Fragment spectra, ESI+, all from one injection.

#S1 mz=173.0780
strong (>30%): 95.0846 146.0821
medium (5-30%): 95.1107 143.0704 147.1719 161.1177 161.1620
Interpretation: No confident formula. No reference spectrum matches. RT 21.6 min.

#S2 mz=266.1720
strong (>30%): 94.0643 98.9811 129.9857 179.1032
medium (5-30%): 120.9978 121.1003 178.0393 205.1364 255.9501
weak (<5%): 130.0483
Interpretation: No confident formula. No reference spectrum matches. RT 21.6 min.

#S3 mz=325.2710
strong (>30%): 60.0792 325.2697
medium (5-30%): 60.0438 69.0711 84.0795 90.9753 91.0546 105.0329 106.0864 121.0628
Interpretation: No confident formula. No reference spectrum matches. RT 21.6 min.

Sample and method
Organism or sample type: Homo sapiens
Acquired on: 6540 Q-TOF LC/MS
Preparation in this study: Intracellular metabolites extracted with cold acetonitrile/water and methanol:ACN:water; HSS T3 C18 reversed-phase UPLC, Agilent 6540 Q-TOF, positive mode, data-dependent MS/MS.
Treatment: IL-12/IL-18 plus anti-CD3/CD28
Time: 16 h
Material: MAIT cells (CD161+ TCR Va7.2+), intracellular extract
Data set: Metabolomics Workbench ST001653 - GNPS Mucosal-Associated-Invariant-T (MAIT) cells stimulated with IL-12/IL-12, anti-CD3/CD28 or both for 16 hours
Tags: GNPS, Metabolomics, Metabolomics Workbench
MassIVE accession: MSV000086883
